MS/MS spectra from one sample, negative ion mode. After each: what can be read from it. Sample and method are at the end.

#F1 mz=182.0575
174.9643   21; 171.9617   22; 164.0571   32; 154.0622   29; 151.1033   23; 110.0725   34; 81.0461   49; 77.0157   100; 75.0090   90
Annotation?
Low-mass fragments fit 154.0622 C6H8N3O2-, 110.0725 C5H8N3-, 81.0461 C4H5N2-, 75.0090 C2H3O3-. The spectrum may be mixed. Retention time: 3.9 min. Collision energy 50.

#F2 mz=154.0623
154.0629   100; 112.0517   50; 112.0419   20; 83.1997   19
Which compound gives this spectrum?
Ion C6H8N3O2-, likely [M-H]- of C6H9N3O2; structure open. Retention time: 3.9 min. Collision energy 30.
Annotated peaks: 154.0629 C6H8N3O2- precursor; 112.0517 C4H6N3O- (loss of C2H2O)

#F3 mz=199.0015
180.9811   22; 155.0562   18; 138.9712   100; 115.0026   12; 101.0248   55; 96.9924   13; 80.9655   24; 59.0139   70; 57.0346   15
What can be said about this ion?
Neutral losses: H3PO4 to 101.0248. Low-mass fragments fit 101.0248 C4H5O3-, 59.0139 C2H3O2-, 57.0346 C3H5O-. The spectrum may be mixed. Retention time: 3.9 min. Collision energy 30.

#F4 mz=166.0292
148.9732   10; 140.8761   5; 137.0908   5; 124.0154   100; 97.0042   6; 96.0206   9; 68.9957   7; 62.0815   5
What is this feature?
Tentative composition C3H8N3O3S-. A better scan would help confirm this. Some main peaks are unassigned, so the spectrum may be mixed. Retention time: 3.9 min. Collision energy 20.

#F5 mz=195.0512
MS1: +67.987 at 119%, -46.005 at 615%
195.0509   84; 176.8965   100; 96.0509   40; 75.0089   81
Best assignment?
Tentative composition C6H11O7-. Retention time: 4.0 min. Collision energy 30.

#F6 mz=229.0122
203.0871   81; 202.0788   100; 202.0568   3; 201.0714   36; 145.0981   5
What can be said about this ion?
Tentative composition C5H10O8P-. Another ion of the same compound would help confirm this. Some main peaks are unassigned, so the spectrum may be mixed. Retention time: 4.0 min. Collision energy 30.

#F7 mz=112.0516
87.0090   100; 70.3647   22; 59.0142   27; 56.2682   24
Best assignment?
Composition C4H6N3O-; not identified further. Another ion of the same compound would help confirm this. Some main peaks are unassigned, so the spectrum may be mixed. Retention time: 4.0 min. Collision energy 40.

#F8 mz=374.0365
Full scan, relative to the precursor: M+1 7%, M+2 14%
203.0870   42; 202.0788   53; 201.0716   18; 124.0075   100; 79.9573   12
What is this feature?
Tentative formulas, best first: C17H13ClN3O3S- 0.10. Retention time: 4.0 min. Collision energy 40.

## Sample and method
Mass spectrometer: Thermo Orbitrap Exploris 120
Preparation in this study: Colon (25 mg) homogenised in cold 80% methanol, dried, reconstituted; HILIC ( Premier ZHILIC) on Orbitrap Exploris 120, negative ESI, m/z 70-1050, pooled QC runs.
Run details: run type: pooled QC; material: Colon; chromatography: HILIC; Premier ZHILIC column (2.1 × 100 mm, 1.7 μm)
Data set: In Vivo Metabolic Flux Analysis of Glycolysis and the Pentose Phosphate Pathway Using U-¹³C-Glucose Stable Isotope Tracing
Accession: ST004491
